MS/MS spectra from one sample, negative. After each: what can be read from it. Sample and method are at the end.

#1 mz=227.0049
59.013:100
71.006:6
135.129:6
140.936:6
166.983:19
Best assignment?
No formula scored well. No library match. The spectrum may be mixed. Retention 8.1 min. Collision energy 35.

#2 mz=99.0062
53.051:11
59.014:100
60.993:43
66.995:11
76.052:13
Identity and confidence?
Likely salt cluster ion: C2H4O3Na-. This scan alone may not settle the call. Estimated probability 0.95. Retention 8.1 min. Collision energy 35.

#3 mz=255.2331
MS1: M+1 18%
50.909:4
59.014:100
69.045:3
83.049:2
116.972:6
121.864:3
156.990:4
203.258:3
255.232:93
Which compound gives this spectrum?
Ion C16H31O2-, likely [M-H]- of C16H32O2; structure open. This scan alone may not settle the call. Estimated probability 0.89. Retention 8.1 min. Collision energy 35.
Structure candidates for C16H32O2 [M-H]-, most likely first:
- Tetradecyl acetate, CCCCCCCCCCCCCCOC(C)=O (14%)
- tetradecan-2-yl acetate, CCCCCCCCCCCCC(C)OC(C)=O (5%)
- tetradecan-7-yl acetate, CCCCCCCC(CCCCCC)OC(C)=O (4%)
- tetradecan-6-yl acetate, CCCCCCCCC(CCCCC)OC(C)=O (3%)
- other (74%)
Fragment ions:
- m/z 255.232 C16H31O2- precursor
- m/z 59.014 C2H3O2- (C14H28 lost)

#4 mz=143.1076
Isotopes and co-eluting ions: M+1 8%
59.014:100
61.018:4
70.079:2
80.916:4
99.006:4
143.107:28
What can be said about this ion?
Ion C8H15O2-, likely [M-H]- of C8H16O2; structure open. Estimated probability 0.85. Retention 8.1 min. Collision energy 35.
Structure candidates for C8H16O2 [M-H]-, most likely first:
- octanoate, CCCCCCCC(=O)O (27%)
- Hexyl acetate, CCCCCCOC(C)=O (6%)
- other (67%)
Fragment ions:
- m/z 143.107 C8H15O2- precursor
- m/z 59.014 C2H3O2- (C6H12 lost)

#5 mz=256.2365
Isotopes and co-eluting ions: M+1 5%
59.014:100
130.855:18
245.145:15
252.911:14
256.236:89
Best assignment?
Ion C16H31O2-, likely [M-H]- of C16H32O2; structure open. The selected precursor is its M+1 isotope peak. Estimated probability 0.89. Retention 8.1 min. Collision energy 35.

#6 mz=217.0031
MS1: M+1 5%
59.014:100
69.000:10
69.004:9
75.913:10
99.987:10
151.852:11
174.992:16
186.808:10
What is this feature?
Neutral losses: C2H2O to 174.992. Ranked ion formulas (unconfirmed): C4H11O6P2-, score 0.10. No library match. Retention 8.1 min. Collision energy 35.

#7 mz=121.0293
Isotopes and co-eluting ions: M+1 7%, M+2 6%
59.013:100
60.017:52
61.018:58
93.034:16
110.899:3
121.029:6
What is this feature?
Ion C7H5O2-, likely [M-H]- of C7H6O2; structure open. Retention 8.1 min. Collision energy 35.

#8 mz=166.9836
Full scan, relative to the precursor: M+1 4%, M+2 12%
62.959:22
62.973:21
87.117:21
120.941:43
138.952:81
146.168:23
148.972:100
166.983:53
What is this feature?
Neutral losses: H2O to 148.972, C2H4 to 138.952, C2H6O to 120.941. No formula scored well. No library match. Retention 8.1 min. Collision energy 35.

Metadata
Source: Vibrio cholerae
Instrument: Thermo Fusion Orbitrap
Study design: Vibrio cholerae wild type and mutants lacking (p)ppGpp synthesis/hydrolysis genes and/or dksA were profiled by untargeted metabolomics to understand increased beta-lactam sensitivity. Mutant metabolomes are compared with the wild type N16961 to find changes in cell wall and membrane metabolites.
Strain: N16961 background
Method: hilic neg
Material: bacterial cells
Sample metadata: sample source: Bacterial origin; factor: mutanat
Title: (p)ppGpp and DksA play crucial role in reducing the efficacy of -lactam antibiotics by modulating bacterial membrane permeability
